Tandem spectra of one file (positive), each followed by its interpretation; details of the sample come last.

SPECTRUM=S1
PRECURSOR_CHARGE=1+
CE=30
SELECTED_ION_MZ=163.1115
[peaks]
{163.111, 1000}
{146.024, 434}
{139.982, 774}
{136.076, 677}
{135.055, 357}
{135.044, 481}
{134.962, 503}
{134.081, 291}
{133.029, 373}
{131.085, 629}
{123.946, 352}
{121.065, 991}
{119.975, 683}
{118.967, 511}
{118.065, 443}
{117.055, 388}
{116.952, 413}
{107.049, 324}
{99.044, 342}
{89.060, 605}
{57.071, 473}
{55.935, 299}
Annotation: Precursor loses CH4O to 131.085, C3H6 to 121.065, C4H8 to 107.049. By mass alone: 131.085 C10H11+, 121.065 C8H9O+, 118.065 C8H8N+, 107.049 C7H7O+. The spectrum may be mixed. It comes off at 1.1 min.

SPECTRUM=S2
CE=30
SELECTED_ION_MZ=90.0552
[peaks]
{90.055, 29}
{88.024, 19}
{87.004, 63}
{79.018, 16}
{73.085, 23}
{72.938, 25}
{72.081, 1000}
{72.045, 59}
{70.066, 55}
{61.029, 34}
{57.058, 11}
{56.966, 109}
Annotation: Ion formula C3H8NO2+; adduct and structure open. Much of the strong signal is not assigned to this ion. The spectrum may be mixed. It comes off at 1.1 min.

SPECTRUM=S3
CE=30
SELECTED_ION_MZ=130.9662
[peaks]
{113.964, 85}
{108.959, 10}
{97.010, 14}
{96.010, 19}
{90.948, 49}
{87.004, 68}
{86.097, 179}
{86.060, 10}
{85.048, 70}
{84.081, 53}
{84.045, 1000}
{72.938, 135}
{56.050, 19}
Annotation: No confident match or formula. The spectrum may be mixed. It comes off at 1.1 min.

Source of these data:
Sample origin: Mus musculus
Acquired on: Thermo Q Exactive Orbitrap
Method: positive mode
Treatment: unilateral ischemia-reperfusion (UIR)
Strain: C57BL/6
Time: day 21 after surgery
Material: kidney
Sample metadata: surgery: UIR
Project: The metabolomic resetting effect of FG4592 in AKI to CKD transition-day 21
